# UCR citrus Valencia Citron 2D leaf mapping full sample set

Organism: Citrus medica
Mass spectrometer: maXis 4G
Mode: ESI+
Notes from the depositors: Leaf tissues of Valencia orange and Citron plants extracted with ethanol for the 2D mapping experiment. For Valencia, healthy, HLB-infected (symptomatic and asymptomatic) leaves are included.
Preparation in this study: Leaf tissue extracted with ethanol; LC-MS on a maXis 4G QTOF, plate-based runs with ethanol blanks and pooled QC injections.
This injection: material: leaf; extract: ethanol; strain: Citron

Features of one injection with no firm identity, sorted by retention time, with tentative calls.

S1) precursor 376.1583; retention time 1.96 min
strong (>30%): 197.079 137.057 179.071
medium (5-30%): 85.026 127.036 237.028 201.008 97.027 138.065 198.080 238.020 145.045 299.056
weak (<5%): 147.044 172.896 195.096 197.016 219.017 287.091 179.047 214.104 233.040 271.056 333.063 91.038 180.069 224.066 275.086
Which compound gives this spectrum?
C16H26NO9+; most likely C16H22O9 as [M+NH4]+. No structure assigned.
Peak assignments: m/z 97.027 C5H5O2+; m/z 147.044 C9H7O2+; m/z 179.071 C10H11O3+; m/z 197.079 C10H13O4+; m/z 238.020 C6H8NO9+; m/z 287.091 C16H15O5+ (loss of H11NO4)

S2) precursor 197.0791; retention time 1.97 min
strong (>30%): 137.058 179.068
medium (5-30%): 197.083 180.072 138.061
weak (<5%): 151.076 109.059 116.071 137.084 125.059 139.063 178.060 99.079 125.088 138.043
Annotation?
Composition C10H13O4+; not identified further. This scan alone may not settle the call. Some main peaks are unassigned, so the spectrum may be mixed.

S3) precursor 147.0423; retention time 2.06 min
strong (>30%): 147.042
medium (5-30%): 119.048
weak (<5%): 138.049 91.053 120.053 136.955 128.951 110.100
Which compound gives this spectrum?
Tentative composition C7H8NaO2+.
Peak assignments: m/z 119.048 C6H8NaO+ (loss of CO); m/z 147.042 C7H8NaO2+ (precursor)

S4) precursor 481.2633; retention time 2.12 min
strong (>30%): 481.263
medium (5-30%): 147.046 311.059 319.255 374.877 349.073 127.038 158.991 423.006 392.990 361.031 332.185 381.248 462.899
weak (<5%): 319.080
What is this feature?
Tentative composition C20H42NaO11+. Another ion of the same compound would help confirm this.

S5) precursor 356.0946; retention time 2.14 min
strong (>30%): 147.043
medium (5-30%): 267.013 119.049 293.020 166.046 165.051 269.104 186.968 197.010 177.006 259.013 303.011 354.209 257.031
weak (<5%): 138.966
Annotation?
C15H18NO9+; most likely C15H14O9 as [M+NH4]+. No structure assigned. This scan alone may not settle the call.
Peak assignments: m/z 119.049 C8H7O+; m/z 147.043 C9H7O2+; m/z 267.013 C11H7O8+ (loss of C4H11NO)
Possible structures for C15H14O9 [M+NH4]+ (probability): 2-O-acetyl-trans-coutaric acid, CC(=O)OC(C(=O)O)C(OC(=O)C=Cc1ccc(O)cc1)C(=O)O (0.08); O=C(O)CC(C(=O)O)C(OC(=O)C=Cc1ccc(O)cc1)C(=O)O (0.08); O=C(O)CC(CC(=O)O)(OC(=O)C=Cc1ccc(O)cc1)C(=O)O (in silico) (0.04); something else (0.80)

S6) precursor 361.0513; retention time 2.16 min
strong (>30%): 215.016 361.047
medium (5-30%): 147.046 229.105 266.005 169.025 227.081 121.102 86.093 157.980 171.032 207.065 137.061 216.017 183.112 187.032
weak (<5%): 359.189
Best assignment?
C15H14NaO9+; most likely C15H14O9 as [M+Na]+. No structure assigned. This scan alone may not settle the call.
Peak assignments: m/z 169.025 C9H6NaO2+; m/z 207.065 C11H11O4+; m/z 215.016 C6H8NaO7+
Possible structures for C15H14O9 [M+Na]+ (probability): 2-O-acetyl-trans-coutaric acid, CC(=O)OC(C(=O)O)C(OC(=O)C=Cc1ccc(O)cc1)C(=O)O (0.07); O=C(O)CC(C(=O)O)C(OC(=O)C=Cc1ccc(O)cc1)C(=O)O (0.05); O=C(O)CC(CC(=O)O)(OC(=O)C=Cc1ccc(O)cc1)C(=O)O (in silico) (0.03); something else (0.85)

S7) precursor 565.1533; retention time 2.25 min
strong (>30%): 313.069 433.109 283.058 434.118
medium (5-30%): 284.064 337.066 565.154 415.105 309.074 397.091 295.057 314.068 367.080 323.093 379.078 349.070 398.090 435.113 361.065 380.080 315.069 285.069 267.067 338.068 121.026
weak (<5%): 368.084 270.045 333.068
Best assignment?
[M+H]+ of C26H28O14; a weak lead is O=c1cc(-c2ccc(O)cc2)oc2c(C3OC(CO)C(O)C(O)C3OC3OC(CO)C(O)C3O)c(O)cc(O)c12 or something close to it. Likely class: Flavonoids.
Peak assignments: m/z 283.058 C16H11O5+; m/z 295.057 C17H11O5+; m/z 309.074 C18H13O5+; m/z 313.069 C17H13O6+; m/z 323.093 C19H15O5+; m/z 333.068 C9H17O13+; m/z 367.080 C20H15O7+; m/z 397.091 C21H17O8+; m/z 415.105 C14H23O14+; m/z 433.109 C21H21O10+; m/z 565.154 C26H29O14+ (precursor)
Possible structures for C26H28O14 [M+H]+ (probability): Isovitexin 2''-O-arabinoside, O=c1cc(-c2ccc(O)cc2)oc2cc(O)c(C3OC(CO)C(O)C(O)C3OC3OCC(O)C(O)C3O)c(O)c12 (0.10); O=c1cc(-c2ccc(O)cc2)oc2c(C3OC(CO)C(O)C(O)C3OC3OCC(O)C(O)C3O)c(O)cc(O)c12 (0.06); O=c1cc(-c2ccc(O)cc2)oc2c(C3OC(CO)C(O)C(O)C3OC3OC(CO)C(O)C3O)c(O)cc(O)c12 (0.04); something else (0.80)

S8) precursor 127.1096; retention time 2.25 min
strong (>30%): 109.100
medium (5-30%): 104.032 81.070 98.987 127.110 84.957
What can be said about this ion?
Losses from the precursor: H2O to 109.100.

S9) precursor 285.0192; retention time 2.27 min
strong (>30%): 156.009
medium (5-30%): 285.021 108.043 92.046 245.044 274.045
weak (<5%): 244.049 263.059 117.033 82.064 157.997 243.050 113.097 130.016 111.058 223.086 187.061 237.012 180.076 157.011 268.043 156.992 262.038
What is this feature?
Tentatively Sulfachloropyridazine, Nc1ccc(S(=O)(=O)Nc2ccc(Cl)nn2)cc1 (C10H9ClN4O2S, [M+H]+).
Possible structures for C10H9ClN4O2S [M+H]+ (probability): Sulfachloropyridazine, Nc1ccc(S(=O)(=O)Nc2ccc(Cl)nn2)cc1 (0.62); something else (0.38)

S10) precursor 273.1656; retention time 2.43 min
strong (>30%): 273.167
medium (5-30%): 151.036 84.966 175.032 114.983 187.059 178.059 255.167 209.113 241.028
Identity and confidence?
Tentative composition C12H26NaO5+. Another ion of the same compound would help confirm this.

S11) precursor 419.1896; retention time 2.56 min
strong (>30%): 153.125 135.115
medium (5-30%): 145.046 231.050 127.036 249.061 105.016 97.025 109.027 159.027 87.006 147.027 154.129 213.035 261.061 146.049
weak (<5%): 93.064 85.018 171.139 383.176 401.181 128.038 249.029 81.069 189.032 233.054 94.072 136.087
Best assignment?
Tentative composition C19H31O10+. This scan alone may not settle the call. Some main peaks are unassigned, so the spectrum may be mixed.

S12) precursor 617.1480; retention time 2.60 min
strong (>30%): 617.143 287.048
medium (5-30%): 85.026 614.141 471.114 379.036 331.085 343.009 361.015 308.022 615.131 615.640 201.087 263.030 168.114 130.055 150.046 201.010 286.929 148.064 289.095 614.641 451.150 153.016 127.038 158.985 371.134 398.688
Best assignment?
[M+Na]+ of C27H30O15; probably kaempferol-3-O-rutinoside, CC1OC(OCC2OC(Oc3c(-c4ccc(O)cc4)oc4cc(O)cc(O)c4c3=O)C(O)C(O)C2O)C(O)C(O)C1O or a near isomer.
Peak assignments: m/z 85.026 C2H6NaO2+; m/z 127.038 C6H7O3+; m/z 153.016 C5H6NaO4+; m/z 201.087 C11H14NaO2+; m/z 263.030 C14H8NaO4+; m/z 331.085 C10H19O12+; m/z 361.015 C14H10NaO10+; m/z 371.134 C17H23O9+; m/z 471.114 C20H23O13+; m/z 617.143 C27H30NaO15+ (precursor)
Possible structures for C27H30O15 [M+Na]+ (probability): Veronicastroside, CC1OC(OC2C(Oc3cc(O)c4c(=O)cc(-c5ccc(O)c(O)c5)oc4c3)OC(CO)C(O)C2O)C(O)C(O)C1O (0.20); kaempferol-3-O-rutinoside, CC1OC(OCC2OC(Oc3c(-c4ccc(O)cc4)oc4cc(O)cc(O)c4c3=O)C(O)C(O)C2O)C(O)C(O)C1O (0.04); Kaempferol-7-O-neohesperidoside, CC1OC(OC2C(Oc3c(-c4ccc(O)cc4)oc4cc(O)cc(O)c4c3=O)OC(CO)C(O)C2O)C(O)C(O)C1O (0.04); something else (0.72)

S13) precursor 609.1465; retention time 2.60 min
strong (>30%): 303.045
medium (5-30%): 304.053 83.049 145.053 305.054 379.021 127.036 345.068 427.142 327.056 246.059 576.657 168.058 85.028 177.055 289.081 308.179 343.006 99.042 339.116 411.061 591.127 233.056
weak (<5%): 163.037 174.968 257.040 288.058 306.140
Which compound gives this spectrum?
Tentative composition C27H29O16+. Likely class: Flavonoids.
Peak assignments: m/z 83.049 C5H7O+; m/z 85.028 C4H5O2+; m/z 99.042 C5H7O2+; m/z 163.037 C9H7O3+; m/z 177.055 C10H9O3+; m/z 327.056 C10H15O12+; m/z 345.068 C10H17O13+

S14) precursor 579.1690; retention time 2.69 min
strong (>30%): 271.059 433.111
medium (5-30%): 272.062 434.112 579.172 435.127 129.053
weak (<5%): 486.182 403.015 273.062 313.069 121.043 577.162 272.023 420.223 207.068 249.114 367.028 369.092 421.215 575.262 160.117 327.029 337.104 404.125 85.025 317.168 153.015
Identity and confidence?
[M+H]+ of C27H30O14; a weak lead is Isorhoifolin, CC1OC(OCC2OC(Oc3cc(O)c4c(=O)cc(-c5ccc(O)cc5)oc4c3)C(O)C(O)C2O)C(O)C(O)C1O or something close to it.
Peak assignments: m/z 271.059 C15H11O5+; m/z 433.111 C21H21O10+; m/z 435.127 C21H23O10+; m/z 579.172 C27H31O14+ (precursor)
Possible structures for C27H30O14 [M+H]+ (probability): Isorhoifolin, CC1OC(OCC2OC(Oc3cc(O)c4c(=O)cc(-c5ccc(O)cc5)oc4c3)C(O)C(O)C2O)C(O)C(O)C1O (0.66); something else (0.34)

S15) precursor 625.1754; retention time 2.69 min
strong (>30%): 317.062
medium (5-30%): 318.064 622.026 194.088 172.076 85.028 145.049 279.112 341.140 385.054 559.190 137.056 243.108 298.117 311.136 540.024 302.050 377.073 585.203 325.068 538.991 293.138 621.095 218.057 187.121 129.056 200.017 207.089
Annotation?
Composition C28H33O16+; not identified further.

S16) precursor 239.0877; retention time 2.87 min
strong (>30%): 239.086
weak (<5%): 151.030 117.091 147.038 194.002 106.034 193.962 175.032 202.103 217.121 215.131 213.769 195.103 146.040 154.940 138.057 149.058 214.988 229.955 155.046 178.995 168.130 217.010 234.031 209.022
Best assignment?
Tentative composition C10H16NaO5+. Another ion of the same compound would help confirm this.

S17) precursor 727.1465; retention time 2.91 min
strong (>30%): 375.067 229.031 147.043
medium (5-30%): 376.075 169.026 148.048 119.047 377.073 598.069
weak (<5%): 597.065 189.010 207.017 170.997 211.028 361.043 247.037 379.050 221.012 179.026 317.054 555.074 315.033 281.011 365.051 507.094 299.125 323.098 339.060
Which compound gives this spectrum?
Tentative composition C32H32NaO18+.
Peak assignments: m/z 119.047 C6H8NaO+; m/z 147.043 C9H7O2+; m/z 169.026 C9H6NaO2+; m/z 229.031 C7H10NaO7+

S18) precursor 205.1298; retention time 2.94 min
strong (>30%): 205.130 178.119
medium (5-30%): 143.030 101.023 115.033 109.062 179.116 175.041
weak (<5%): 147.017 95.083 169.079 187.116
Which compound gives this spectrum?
Composition C10H18N2NaO+; not identified further. This scan alone may not settle the call.
Peak assignments: m/z 109.062 C5H10NaO+ (loss of C5H8N2); m/z 178.119 C9H17NNaO+ (loss of HCN); m/z 205.130 C10H18N2NaO+ (precursor)

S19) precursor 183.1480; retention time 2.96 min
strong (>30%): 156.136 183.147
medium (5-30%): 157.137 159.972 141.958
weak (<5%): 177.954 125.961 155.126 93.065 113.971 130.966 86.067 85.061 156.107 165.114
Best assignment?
Composition C10H19N2O+; not identified further. This scan alone may not settle the call. Some main peaks are unassigned, so the spectrum may be mixed.
